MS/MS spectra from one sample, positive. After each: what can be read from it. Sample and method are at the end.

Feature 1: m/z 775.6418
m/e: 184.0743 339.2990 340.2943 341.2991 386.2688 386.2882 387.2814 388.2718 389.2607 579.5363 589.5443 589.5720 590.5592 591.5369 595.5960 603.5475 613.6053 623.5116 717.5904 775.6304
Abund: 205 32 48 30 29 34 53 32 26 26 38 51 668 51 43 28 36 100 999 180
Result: Best ion formula, uncertain: C42H88N4O6P+. Another ion of the same compound would help confirm this. Estimated probability 0.52. tR 6.2 min.
Peak formulas, by exact mass: 717.5904 = C40H82N2O6P+ (C2H6N2 lost); 623.5116 = C33H72N2O6P+; 590.5592 = C37H72N3O2+; 340.2943 = C19H38N3O2+

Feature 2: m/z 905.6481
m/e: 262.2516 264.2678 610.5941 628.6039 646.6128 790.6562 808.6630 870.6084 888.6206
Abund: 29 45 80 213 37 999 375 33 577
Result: A weak lead: SHexCer 42:3;O2, C48H89NO11S, [M+NH4]+. Estimated probability 0.54. tR 6.3 min.
Peak formulas, by exact mass: 888.6206 = C48H90NO11S+ (NH3 lost); 808.6630 = C48H90NO8+ (H3NO3S lost); 790.6562 = C45H92NO7S+; 264.2678 = C18H34N+

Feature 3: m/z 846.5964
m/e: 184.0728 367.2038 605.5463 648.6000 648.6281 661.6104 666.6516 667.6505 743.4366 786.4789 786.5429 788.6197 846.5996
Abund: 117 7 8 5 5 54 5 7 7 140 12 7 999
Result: Best ion formula, uncertain: C49H85NO8P+. This scan alone may not settle the call. Estimated probability 0.80. tR 6.6 min.
Peak formulas, by exact mass: 846.5996 = C49H85NO8P+ precursor; 786.5429 = C46H77NO7P+ (C3H8O lost); 661.6104 = C43H81O4+; 605.5463 = C39H73O4+; 184.0728 = C5H15NO4P+

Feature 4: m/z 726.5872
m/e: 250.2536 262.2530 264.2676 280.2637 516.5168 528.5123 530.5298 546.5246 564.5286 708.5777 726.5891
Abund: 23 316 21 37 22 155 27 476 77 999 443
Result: A weak lead: HexCer 36:2;O2, C42H79NO8, [M+H]+. Estimated probability 0.63. tR 6.3 min.
Peak formulas, by exact mass: 726.5891 = C42H80NO8+ precursor; 708.5777 = C42H78NO7+ (H2O lost); 546.5246 = C36H68NO2+; 528.5123 = C36H66NO+; 262.2530 = C18H32N+

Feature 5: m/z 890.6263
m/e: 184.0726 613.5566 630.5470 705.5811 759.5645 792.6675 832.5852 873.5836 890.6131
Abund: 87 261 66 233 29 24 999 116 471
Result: Best ion formula, uncertain: C48H90NO11S+. The selected precursor is its M+2 isotope peak. tR 6.3 min.

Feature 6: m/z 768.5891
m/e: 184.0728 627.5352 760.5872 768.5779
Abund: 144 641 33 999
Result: C44H83NO7P+; most likely C44H82NO7P as [M+H]+. No structure assigned. Estimated probability 0.75. tR 6.7 min.
Peak formulas, by exact mass: 627.5352 = C41H71O4+; 184.0728 = C5H15NO4P+

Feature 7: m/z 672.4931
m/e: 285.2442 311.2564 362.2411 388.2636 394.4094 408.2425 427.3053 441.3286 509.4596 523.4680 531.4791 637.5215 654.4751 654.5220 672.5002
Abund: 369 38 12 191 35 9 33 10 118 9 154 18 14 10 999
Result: A weak lead: PE O-32:3, C37H70NO7P, [M+H]+. Estimated probability 0.64. tR 6.1 min.
Peak formulas, by exact mass: 672.5002 = C37H71NO7P+ precursor; 531.4791 = C35H63O3+; 509.4596 = C35H59NO+•; 311.2564 = C19H35O3+; 285.2442 = C20H31N+•

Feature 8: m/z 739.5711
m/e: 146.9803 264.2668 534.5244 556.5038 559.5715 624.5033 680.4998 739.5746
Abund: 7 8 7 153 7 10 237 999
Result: C40H81N2NaO6P+; most likely C40H81N2O6P as [M+Na]+. No structure assigned. Class: Sphingolipids. Estimated probability 0.88. tR 6.2 min.
Peak formulas, by exact mass: 739.5746 = C40H81N2NaO6P+ precursor; 680.4998 = C37H72NNaO6P+ (C3H9N lost)

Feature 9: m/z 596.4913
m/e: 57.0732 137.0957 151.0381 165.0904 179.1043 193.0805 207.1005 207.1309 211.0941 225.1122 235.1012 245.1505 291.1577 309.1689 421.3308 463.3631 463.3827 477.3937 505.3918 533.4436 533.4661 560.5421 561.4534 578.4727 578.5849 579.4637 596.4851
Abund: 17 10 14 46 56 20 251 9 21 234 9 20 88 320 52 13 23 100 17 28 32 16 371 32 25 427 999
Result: Best ion formula, uncertain: C35H66NO6+. Estimated probability 0.66. tR 6.4 min.
Peak formulas, by exact mass: 596.4851 = C35H66NO6+ precursor; 579.4637 = C35H63O6+ (NH3 lost); 561.4534 = C35H61O5+ (H2O + NH3 lost); 477.3937 = C30H53O4+; 421.3308 = C26H45O4+; 309.1689 = C17H25O5+; 291.1577 = C17H23O4+; 225.1122 = C12H17O4+; 207.1005 = C12H15O3+; 165.0904 = C10H13O2+

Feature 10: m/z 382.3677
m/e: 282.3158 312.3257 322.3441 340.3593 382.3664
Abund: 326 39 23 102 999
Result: C24H48NO2+; most likely C24H47NO2 as [M+H]+. No structure assigned. Estimated probability 0.75. tR 6.4 min.
Peak formulas, by exact mass: 382.3664 = C24H48NO2+ precursor; 340.3593 = C22H46NO+ (C2H2O lost); 312.3257 = C20H42NO+ (C4H6O lost); 282.3158 = C19H40N+

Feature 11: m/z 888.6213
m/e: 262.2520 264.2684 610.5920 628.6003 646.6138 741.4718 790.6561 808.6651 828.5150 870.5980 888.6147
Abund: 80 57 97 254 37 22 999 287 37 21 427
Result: A weak lead: SHexCer 42:3;O2, C48H89NO11S, [M+H]+. Estimated probability 0.99. tR 6.4 min.
Peak formulas, by exact mass: 888.6147 = C48H90NO11S+ precursor; 808.6651 = C48H90NO8+ (SO3 lost); 790.6561 = C48H88NO7+ (H2O4S lost); 628.6003 = C42H78NO2+; 264.2684 = C18H34N+; 262.2520 = C18H32N+

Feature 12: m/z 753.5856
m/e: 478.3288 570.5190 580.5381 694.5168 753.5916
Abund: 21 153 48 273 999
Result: C41H83N2NaO6P+; most likely C41H83N2O6P as [M+Na]+. No structure assigned. Class: Sphingolipids. Estimated probability 0.86. tR 6.6 min.
Peak formulas, by exact mass: 753.5916 = C41H83N2NaO6P+ precursor; 694.5168 = C38H74NNaO6P+ (C3H9N lost)

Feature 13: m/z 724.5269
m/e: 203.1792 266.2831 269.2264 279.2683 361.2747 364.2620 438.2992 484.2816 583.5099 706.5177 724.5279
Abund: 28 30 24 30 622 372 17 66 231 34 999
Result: A weak lead: PE O-36:5, C41H74NO7P, [M+H]+. Estimated probability 0.59. tR 6.7 min.
Peak formulas, by exact mass: 724.5279 = C41H75NO7P+ precursor; 706.5177 = C41H73NO6P+ (H2O lost); 583.5099 = C39H67O3+; 484.2816 = C25H43NO6P+; 361.2747 = C23H37O3+; 279.2683 = C19H35O+; 266.2831 = C18H36N+; 203.1792 = C15H23+

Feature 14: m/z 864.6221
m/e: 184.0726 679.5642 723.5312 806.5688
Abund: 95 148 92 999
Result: Best ion formula, uncertain: C46H88NO13+. The selected precursor is its M+2 isotope peak. tR 6.2 min.

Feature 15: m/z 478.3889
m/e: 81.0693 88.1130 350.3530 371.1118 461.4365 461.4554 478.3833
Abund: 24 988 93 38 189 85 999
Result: Small ions: 88.1130 C5H14N+. Ranked ion formulas (unconfirmed): C29H52NO4+ (score 0.35, explains 61%). tR 6.2 min.

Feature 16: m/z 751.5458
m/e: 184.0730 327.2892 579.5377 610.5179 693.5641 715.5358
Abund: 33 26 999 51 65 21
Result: Best ion formula, uncertain: C40H80O10P+. tR 6.4 min.
Peak formulas, by exact mass: 579.5377 = C37H71O4+

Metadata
Source: Mus musculus
Material: dorsal root ganglia
Treatment: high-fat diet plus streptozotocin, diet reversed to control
Strain: C57BL/6
Time: 24 weeks of age
Project: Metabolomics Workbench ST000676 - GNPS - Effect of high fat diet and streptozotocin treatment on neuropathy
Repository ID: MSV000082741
